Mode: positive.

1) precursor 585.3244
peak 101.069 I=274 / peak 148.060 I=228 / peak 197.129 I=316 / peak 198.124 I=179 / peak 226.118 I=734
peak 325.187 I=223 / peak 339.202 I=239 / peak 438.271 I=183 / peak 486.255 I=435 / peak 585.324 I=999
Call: [M+H]+ of C26H44N6O9; a weak lead is CC(C)CC(NC(=O)C(CCC(N)=O)NC(=O)C1CCCN1C(=O)C(N)C(C)C)C(=O)NC(CCC(=O)O)C(=O)O or something close to it. Likely class: Polypeptides. tR 4.0 min.
Chance of each structure for C26H44N6O9 [M+H]+: CC(C)CC(NC(=O)C(CCC(N)=O)NC(=O)C1CCCN1C(=O)C(N)C(C)C)C(=O)NC(CCC(=O)O)C(=O)O (0.22) | CCC(C)C(NC(=O)C(CCC(N)=O)NC(=O)C1CCCN1C(=O)C(N)C(C)C)C(=O)NC(CCC(=O)O)C(=O)O (in silico) (0.04) | other (0.74)
Assigned peaks: 101.069: C4H9N2O+ | 198.124: C14H16N+ | 325.187: C15H25N4O4+ | 339.202: C16H27N4O4+ | 486.255: C21H36N5O8+ (C5H9NO lost) | 585.324: precursor

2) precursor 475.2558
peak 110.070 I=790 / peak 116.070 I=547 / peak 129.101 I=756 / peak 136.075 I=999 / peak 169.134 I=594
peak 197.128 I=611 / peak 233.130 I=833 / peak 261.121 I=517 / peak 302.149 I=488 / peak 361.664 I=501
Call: Tentative composition C24H35N4O6+. This scan alone may not settle the call. tR 4.1 min.
Chance of each structure for C24H34N4O6 [M+H]+: CC(C)C(N)C(=O)N1CCCC1C(=O)NC(Cc1ccc(O)cc1)C(=O)N1CCCC1C(=O)O (in silico) (0.12) | other (0.88)
Assigned peaks: 110.070: C5H8N3+ | 116.070: C5H10NO2+ | 129.101: C6H13N2O+ | 136.075: C8H10NO+ | 233.130: C18H17+ | 261.121: C14H17N2O3+

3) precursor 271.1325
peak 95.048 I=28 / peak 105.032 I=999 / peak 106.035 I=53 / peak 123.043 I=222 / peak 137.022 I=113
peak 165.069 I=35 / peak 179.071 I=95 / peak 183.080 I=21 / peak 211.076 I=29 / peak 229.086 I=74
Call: Tentative composition C15H20NaO3+. tR 5.8 min.
Assigned peaks: 123.043: C7H7O2+ | 137.022: C7H5O3+

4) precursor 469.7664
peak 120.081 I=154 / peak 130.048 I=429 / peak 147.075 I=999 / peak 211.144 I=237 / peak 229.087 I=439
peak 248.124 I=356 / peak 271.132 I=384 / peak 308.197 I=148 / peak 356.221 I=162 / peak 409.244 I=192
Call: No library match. No formula scored well. tR 6.7 min.

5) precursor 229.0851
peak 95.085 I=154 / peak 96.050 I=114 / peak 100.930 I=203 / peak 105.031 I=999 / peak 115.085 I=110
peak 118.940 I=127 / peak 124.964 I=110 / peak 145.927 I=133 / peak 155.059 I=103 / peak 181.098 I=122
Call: Tentative composition C14H13O3+. Some main peaks are unassigned, so the spectrum may be mixed. tR 6.8 min.

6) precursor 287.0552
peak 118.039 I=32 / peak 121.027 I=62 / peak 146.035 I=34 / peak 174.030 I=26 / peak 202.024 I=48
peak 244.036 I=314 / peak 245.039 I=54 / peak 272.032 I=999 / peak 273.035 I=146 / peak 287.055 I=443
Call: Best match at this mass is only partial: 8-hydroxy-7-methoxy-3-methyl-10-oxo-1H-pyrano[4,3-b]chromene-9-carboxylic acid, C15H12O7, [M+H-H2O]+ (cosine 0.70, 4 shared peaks). Ranked ion formulas (unconfirmed): C15H11O6+ (score 0.62, explains 84%). Top candidate: [M+H]+ of C15H10O6. tR 7.0 min.

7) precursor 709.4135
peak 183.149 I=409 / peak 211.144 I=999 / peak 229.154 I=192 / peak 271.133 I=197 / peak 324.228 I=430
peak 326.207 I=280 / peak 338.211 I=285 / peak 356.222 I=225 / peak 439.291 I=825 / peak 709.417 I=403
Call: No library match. No formula scored well. tR 7.3 min.

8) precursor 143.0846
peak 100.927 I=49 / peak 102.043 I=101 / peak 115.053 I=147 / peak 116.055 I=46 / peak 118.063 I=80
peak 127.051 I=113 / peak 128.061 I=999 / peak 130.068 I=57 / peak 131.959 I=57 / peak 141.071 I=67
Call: Tentative composition C11H11+. The call may need more than this one scan. tR 7.3 min.
Assigned peaks: 115.053: C9H7+ (C2H4 lost) | 127.051: C10H7+ (CH4 lost)

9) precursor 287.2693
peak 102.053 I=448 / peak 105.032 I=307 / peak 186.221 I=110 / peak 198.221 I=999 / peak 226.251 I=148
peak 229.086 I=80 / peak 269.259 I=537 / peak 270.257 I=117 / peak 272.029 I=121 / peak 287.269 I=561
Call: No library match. Ranked ion formulas (unconfirmed): C16H35N2O2+ (score 0.59, explains 64%). Top candidate: [M+H]+ of C16H34N2O2. Assuming C16H35N2O2+: main product ions: 269.259 C16H33N2O+, 226.251 C15H32N+, 198.221 C13H28N+, 186.221 C12H28N+, 102.053 C4H8NO2+. Mass differences fit H2O to 269.259. tR 7.4 min.

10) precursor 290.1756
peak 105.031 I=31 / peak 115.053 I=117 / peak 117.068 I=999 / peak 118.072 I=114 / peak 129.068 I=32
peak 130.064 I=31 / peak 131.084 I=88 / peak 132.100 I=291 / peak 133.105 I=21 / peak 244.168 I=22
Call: Tentative composition C17H24NO3+. tR 7.8 min.
Assigned peaks: 115.053: C9H7+ | 117.068: C9H9+ | 131.084: C10H11+ | 132.100: C6H14NO2+

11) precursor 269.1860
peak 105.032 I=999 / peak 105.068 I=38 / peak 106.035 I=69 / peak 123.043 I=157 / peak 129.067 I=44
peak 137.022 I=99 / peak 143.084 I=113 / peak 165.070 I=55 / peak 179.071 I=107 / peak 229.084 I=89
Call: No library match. Ranked ion formulas (unconfirmed): C14H25N2O3+ (score 0.23, explains 74%). tR 7.9 min.

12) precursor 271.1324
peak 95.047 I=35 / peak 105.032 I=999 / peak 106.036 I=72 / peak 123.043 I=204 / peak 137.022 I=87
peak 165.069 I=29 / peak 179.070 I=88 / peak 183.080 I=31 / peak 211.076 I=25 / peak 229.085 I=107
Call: Tentative composition C15H20NaO3+. tR 8.1 min.
Assigned peaks: 123.043: C7H7O2+ | 137.022: C7H5O3+ | 179.070: C10H11O3+ (C5H9Na lost)

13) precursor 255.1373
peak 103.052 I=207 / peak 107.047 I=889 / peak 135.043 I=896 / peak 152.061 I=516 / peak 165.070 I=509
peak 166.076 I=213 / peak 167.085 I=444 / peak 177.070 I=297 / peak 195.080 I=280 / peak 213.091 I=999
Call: Reads as calcium adduct ion (CaC14H24Na+). tR 8.5 min.

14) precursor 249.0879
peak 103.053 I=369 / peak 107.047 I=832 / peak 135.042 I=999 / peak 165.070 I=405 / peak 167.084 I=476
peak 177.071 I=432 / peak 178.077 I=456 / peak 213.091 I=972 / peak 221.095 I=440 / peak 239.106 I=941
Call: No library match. No formula scored well. tR 8.5 min.

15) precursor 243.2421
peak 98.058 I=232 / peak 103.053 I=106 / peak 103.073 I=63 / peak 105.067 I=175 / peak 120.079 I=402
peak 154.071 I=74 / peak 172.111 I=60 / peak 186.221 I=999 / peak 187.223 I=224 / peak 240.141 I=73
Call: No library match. Ranked ion formulas (unconfirmed): C14H31N2O+ (score 0.55, explains 43%). Top candidate: [M+H]+ of C14H30N2O. Assuming C14H31N2O+: fragment formulas: 186.221 C12H28N+, 105.067 C8H9+, 98.058 C5H8NO+. tR 8.7 min.

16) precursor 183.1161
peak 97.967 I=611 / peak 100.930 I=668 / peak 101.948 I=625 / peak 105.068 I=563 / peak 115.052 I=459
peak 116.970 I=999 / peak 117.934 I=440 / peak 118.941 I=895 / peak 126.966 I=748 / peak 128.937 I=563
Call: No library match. No formula scored well. Mass differences fit C5H8 to 115.052, C6H6 to 105.068. tR 9.0 min.

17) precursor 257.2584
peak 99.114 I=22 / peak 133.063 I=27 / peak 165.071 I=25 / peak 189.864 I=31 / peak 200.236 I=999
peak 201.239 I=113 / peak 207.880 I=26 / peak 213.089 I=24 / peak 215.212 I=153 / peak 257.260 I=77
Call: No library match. Ranked ion formulas (unconfirmed): C15H33N2O+ (score 0.65, explains 49%). Top candidate: [M+H]+ of C15H32N2O. Assuming C15H33N2O+: peaks explained: 215.212 C12H27N2O+, 200.236 C13H30N+. Mass differences fit C3H6 to 215.212. tR 9.1 min.

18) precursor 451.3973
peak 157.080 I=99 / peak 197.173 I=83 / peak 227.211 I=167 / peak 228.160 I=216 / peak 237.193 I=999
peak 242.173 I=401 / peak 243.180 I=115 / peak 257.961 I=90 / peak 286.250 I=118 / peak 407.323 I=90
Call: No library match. Ranked ion formulas (unconfirmed): C26H51N4O2+ (score 0.09, explains 60%). tR 9.2 min.

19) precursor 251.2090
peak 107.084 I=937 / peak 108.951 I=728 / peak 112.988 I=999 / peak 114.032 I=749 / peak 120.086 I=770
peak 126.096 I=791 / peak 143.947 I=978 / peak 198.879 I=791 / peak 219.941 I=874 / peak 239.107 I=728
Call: Ion formula C13H28N2NaO+; adduct and structure open. Another ion of the same compound would help confirm this. Some main peaks are unassigned, so the spectrum may be mixed. tR 9.5 min.

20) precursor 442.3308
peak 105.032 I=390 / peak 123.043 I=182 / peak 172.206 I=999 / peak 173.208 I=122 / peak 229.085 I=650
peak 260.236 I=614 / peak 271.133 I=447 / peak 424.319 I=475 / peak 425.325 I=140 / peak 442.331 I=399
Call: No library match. Ranked ion formulas (unconfirmed): C28H44NO3+ (score 0.86, explains 89%). Top candidate: [M+H]+ of C28H43NO3. Assuming C28H44NO3+: fragment formulas: 424.319 C28H42NO2+, 271.133 C17H19O3+, 260.236 C18H30N+, 229.085 C14H13O3+, 172.206 C11H26N+, 123.043 C7H7O2+, 105.032 C7H5O+. Mass differences fit H2O to 424.319. tR 9.7 min.

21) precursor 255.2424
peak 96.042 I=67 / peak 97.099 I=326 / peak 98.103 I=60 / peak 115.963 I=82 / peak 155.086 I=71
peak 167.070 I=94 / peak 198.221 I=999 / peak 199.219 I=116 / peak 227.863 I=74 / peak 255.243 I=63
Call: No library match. Ranked ion formulas (unconfirmed): C15H31N2O+ (score 0.23, explains 34%). By mass alone: 97.099 C7H13+. tR 10.1 min.

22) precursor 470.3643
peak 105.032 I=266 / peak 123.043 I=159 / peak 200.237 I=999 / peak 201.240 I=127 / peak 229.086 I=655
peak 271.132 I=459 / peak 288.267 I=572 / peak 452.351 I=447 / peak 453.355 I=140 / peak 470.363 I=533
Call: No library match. Ranked ion formulas (unconfirmed): C27H52NO3S+ (score 0.56, explains 83%); C30H48NO3+ (score 0.37, explains 88%). Top candidate: [M+H]+ of C27H51NO3S. Assuming C27H52NO3S+: fragments: 452.351 C27H50NO2S+, 271.132 C14H23O3S+, 200.237 C13H30N+, 123.043 C7H7O2+, 105.032 C7H5O+. Mass differences fit H2O to 452.351. tR 10.7 min.

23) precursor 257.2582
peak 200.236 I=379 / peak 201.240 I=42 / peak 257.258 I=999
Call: Ion C15H33N2O+, likely [M+H]+ of C15H32N2O; structure open. This scan alone may not settle the call. tR 10.9 min.
Assigned peaks: 200.236: C13H30N+ (C2H3NO lost) | 257.258: precursor

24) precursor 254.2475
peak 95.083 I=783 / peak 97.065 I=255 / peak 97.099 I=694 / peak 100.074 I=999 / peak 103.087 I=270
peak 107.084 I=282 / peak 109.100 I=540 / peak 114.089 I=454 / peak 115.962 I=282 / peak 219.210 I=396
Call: Tentative composition C16H32NO+. Some main peaks are unassigned, so the spectrum may be mixed. tR 11.3 min.

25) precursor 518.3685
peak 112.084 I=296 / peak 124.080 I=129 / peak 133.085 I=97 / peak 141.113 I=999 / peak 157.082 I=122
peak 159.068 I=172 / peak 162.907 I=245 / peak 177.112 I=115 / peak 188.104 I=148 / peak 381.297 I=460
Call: Tentative composition C27H52NO8+. This scan alone may not settle the call. tR 13.5 min.
Assigned peaks: 188.104: C12H14NO+ | 381.297: C23H41O4+

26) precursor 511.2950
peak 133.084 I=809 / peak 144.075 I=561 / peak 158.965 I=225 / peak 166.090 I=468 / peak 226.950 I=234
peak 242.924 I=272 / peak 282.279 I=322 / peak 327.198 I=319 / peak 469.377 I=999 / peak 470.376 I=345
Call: Tentative composition C29H45NaO4P+. Another ion of the same compound would help confirm this. tR 14.5 min.

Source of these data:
Source: Photorhabdus
Mass spectrometer: impact
Preparation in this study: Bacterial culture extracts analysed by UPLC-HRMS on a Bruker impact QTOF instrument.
Project: Xenorhabdus Photorhabdus GoetheUni
Repository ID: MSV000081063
